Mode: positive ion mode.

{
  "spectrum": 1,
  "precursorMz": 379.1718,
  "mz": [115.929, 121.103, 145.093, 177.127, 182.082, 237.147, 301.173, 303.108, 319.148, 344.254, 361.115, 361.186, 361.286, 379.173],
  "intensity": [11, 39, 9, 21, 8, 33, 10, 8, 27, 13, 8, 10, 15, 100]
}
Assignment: Best ion formula, uncertain: C18H28NaO7+. A better scan would help confirm this. Retention time: 4.7 min.

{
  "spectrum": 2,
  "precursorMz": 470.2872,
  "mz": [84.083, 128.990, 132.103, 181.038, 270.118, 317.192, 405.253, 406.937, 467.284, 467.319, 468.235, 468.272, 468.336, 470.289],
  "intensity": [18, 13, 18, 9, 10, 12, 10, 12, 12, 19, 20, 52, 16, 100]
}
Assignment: Best ion formula, uncertain: C26H41NNaO5+. A better scan would help confirm this. Retention time: 4.6 min.

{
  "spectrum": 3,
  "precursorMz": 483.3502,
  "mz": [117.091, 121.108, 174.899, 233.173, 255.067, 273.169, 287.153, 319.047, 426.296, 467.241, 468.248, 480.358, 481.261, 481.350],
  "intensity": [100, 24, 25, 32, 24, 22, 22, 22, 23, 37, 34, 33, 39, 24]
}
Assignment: Low-mass fragments fit 117.091 C6H13O2+. No formula scored well. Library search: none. Retention time: 4.5 min.

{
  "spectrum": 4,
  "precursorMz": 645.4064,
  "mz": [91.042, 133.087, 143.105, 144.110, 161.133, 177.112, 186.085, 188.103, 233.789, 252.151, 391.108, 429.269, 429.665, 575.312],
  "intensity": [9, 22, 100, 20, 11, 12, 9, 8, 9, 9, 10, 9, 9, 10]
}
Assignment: Ion formula C30H61O14+; adduct and structure open. A better scan would help confirm this. Retention time: 4.5 min.

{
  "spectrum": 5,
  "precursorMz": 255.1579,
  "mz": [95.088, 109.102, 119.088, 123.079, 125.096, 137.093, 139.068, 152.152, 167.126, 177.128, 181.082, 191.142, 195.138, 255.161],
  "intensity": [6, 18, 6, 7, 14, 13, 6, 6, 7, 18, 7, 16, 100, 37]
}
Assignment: Likely formula C14H22O4 ([M+H]+, ion C14H23O4+). A better scan would help confirm this. Retention time: 4.6 min.
Annotated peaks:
  109.102 C8H13+ (C6H10O4 lost)
  125.096 C8H13O+ (C6H10O3 lost)
  177.128 C12H17O+ (C2H6O3 lost)
  195.138 C12H19O2+ (C2H4O2 lost)
  255.161 precursor

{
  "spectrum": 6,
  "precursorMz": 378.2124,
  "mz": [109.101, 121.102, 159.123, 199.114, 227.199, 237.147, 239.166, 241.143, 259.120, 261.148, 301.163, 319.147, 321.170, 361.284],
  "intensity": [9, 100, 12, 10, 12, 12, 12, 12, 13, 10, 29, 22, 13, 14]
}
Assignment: Ion formula C17H32NO8+; adduct and structure open. A better scan would help confirm this. Retention time: 4.7 min.

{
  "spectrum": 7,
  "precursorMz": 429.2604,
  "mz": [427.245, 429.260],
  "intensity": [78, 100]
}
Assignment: Best ion formula, uncertain: C24H38NaO5+. Retention time: 4.5 min.

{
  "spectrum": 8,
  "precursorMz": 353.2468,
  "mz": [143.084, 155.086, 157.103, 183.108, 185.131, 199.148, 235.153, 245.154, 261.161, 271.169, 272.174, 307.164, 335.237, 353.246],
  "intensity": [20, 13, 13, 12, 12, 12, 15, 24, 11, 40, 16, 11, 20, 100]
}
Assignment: Mass differences fit H2O to 335.237. Tentative formulas, best first: C24H33O2+ (score 0.80, explains 31%). Under C24H33O2+: peaks explained: 335.237 C24H31O+, 271.169 C18H23O2+, 245.154 C16H21O2+, 199.148 C15H19+, 157.103 C12H13+, 155.086 C12H11+. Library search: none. Retention time: 4.4 min.

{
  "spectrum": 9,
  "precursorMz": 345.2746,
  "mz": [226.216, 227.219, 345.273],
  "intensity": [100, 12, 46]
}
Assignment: Best ion formula, uncertain: C18H37N2O4+. A better scan would help confirm this. Retention time: 4.7 min.

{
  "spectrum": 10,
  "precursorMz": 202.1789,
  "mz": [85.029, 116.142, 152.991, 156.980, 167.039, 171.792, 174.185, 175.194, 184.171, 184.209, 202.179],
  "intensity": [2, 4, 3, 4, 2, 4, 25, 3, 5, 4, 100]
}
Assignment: Mass differences fit CO to 174.185. No formula scored well. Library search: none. Retention time: 4.4 min.

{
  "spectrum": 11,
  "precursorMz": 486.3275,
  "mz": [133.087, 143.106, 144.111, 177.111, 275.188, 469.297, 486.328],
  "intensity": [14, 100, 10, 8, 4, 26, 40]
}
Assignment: Best ion formula, uncertain: C22H48NO10+. Another ion of the same compound would help confirm this. Retention time: 4.3 min.
Annotated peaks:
  133.087 C6H13O3+
  143.106 C8H15O2+
  486.328 precursor

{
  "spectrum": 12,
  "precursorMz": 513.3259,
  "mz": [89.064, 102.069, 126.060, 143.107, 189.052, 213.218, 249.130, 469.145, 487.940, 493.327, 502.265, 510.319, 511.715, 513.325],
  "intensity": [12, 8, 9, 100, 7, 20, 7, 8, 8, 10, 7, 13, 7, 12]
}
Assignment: Best ion formula, uncertain: C24H49O11+. A better scan would help confirm this. Retention time: 4.4 min.
Annotated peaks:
  143.107 C8H15O2+
  513.325 precursor

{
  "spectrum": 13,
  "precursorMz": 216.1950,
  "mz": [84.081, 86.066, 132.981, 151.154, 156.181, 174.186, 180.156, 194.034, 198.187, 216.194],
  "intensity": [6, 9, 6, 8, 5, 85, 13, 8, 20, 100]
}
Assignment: Mass differences fit C2H2O to 174.186. Tentative formulas, best first: C12H26NO2+ (score 0.83, explains 35%). If right, neutral C12H25NO2, [M+H]+. Under C12H26NO2+: assigned ions: 174.186 C10H24NO+, 84.081 C5H10N+. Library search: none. Retention time: 4.6 min.

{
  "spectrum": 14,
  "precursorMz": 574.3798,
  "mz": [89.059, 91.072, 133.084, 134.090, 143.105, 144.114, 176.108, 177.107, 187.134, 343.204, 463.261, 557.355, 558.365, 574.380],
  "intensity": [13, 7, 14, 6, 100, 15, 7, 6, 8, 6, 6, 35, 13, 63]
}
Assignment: Ion formula C26H56NO12+; adduct and structure open. A better scan would help confirm this. Retention time: 4.4 min.

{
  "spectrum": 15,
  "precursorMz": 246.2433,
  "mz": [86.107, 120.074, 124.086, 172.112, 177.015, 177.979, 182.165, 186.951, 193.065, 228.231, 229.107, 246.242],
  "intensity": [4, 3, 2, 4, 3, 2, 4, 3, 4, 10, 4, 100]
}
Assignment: Ion formula C14H32NO2+; adduct and structure open. A better scan would help confirm this. Retention time: 4.4 min.

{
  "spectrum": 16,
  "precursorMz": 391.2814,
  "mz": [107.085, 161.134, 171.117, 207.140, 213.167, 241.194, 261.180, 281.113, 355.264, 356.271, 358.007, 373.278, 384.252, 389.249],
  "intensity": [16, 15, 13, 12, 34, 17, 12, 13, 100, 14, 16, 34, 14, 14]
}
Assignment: Best ion formula, uncertain: C22H40NaO4+. A better scan would help confirm this. Retention time: 4.7 min.

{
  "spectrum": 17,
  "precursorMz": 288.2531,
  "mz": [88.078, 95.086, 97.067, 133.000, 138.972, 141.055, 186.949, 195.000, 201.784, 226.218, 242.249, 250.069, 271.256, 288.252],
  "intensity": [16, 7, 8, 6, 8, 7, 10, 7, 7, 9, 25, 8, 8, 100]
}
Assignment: Ion formula C16H34NO3+; adduct and structure open. Retention time: 4.8 min.

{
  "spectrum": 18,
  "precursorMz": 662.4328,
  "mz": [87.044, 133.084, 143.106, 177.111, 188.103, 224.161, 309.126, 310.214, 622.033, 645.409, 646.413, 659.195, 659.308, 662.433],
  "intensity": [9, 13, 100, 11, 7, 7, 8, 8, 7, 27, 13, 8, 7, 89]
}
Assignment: Best ion formula, uncertain: C30H64NO14+. Retention time: 4.5 min.

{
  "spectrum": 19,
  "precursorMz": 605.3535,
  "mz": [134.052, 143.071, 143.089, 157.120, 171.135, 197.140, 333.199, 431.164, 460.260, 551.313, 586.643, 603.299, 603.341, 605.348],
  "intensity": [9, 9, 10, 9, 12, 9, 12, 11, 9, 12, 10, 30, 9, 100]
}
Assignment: Low-mass fragments fit 143.071 C7H11O3+. No formula scored well. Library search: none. Retention time: 4.8 min.

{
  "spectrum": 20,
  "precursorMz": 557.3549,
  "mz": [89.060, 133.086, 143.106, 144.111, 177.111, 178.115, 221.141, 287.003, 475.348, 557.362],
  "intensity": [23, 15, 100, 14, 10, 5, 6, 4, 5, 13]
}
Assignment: Best ion formula, uncertain: C26H53O12+. A better scan would help confirm this. Retention time: 4.4 min.
Annotated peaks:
  89.060 C4H9O2+
  133.086 C6H13O3+
  143.106 C8H15O2+

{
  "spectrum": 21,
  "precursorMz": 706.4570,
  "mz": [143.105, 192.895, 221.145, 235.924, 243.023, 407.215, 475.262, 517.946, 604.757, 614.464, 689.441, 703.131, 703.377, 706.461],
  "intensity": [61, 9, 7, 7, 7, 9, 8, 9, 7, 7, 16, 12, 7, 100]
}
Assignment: Best ion formula, uncertain: C32H68NO15+. A better scan would help confirm this. Retention time: 4.5 min.

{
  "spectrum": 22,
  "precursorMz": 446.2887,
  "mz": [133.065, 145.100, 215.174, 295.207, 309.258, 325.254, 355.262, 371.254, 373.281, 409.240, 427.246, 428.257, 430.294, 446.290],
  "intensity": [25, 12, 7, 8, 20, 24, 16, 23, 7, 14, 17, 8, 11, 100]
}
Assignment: Ion formula C26H40NO5+; adduct and structure open. A better scan would help confirm this. Retention time: 4.6 min.

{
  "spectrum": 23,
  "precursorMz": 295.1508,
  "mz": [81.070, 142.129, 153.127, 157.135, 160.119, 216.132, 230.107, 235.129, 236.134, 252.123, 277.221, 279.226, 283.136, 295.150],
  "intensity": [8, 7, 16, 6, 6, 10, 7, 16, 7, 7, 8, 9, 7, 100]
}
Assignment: Low-mass fragments fit 81.070 C6H9+. No formula scored well. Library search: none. Retention time: 4.4 min.

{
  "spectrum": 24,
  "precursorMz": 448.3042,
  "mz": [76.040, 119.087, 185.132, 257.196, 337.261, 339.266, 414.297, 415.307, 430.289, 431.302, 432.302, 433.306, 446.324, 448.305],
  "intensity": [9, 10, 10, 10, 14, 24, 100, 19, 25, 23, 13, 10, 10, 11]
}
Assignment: Best ion formula, uncertain: C26H42NO5+. Retention time: 4.6 min.

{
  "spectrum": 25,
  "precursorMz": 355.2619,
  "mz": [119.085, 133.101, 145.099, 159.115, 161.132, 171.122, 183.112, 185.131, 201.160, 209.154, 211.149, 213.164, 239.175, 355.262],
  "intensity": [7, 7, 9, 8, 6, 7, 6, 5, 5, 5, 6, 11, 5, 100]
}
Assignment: Best ion formula, uncertain: C24H35O2+. Retention time: 4.7 min.

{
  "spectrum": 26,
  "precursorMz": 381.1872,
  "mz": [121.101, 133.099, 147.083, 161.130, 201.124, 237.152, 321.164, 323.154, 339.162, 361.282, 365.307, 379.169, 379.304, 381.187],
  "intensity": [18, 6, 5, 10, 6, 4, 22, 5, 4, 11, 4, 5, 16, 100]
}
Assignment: Best ion formula, uncertain: C18H30NaO7+. A better scan would help confirm this. Retention time: 4.7 min.

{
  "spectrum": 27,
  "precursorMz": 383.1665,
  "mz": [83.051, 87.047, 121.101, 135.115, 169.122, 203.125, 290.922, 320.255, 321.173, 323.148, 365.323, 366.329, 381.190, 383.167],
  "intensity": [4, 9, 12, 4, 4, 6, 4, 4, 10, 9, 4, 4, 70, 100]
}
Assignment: Best ion formula, uncertain: C17H28NaO8+. A better scan would help confirm this. Retention time: 4.7 min.

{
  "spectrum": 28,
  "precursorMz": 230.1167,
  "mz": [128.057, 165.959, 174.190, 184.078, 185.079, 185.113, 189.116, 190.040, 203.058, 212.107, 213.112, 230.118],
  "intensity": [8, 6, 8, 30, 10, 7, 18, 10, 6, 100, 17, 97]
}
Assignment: Best ion formula, uncertain: C14H16NO2+. Retention time: 4.4 min.
Annotated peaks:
  189.116 C12H15NO+•
  212.107 C14H14NO+ (H2O lost)
  230.118 precursor
Chance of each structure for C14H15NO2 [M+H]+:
  OC12Oc3ccccc3C=C1N1CCC2CC1 0.09
  8a-hydroxy-2-phenyl-5,6,7,8-tetrahydroindolizin-3-one, O=C1C(c2ccccc2)=CC2(O)CCCCN12 0.03
  something else 0.88

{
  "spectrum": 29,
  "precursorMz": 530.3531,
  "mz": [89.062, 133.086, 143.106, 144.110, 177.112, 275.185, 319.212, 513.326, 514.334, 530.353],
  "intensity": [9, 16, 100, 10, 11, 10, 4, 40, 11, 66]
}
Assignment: Likely formula C24H48O11 ([M+NH4]+, ion C24H52NO11+). A better scan would help confirm this. Retention time: 4.4 min.
Annotated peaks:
  133.086 C6H13O3+
  143.106 C8H15O2+
  177.112 C8H17O4+
  275.185 C14H27O5+
  530.353 precursor
Chance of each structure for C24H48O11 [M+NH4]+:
  CCCCCC(=O)OCCOCCOCCOCCOCCOCCOCCOCCOCCO 0.39
  CCC(C)CC(=O)OCCOCCOCCOCCOCCOCCOCCOCCOCCO (in silico) 0.06
  something else 0.55

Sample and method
Species: Homo sapiens
MS platform: maXis
Study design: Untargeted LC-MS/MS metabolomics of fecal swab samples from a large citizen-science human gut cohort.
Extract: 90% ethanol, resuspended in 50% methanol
Clinical group: healthy
Material: feces
Dataset: AmericanGut3K dataset
Tags: Fecal
MassIVE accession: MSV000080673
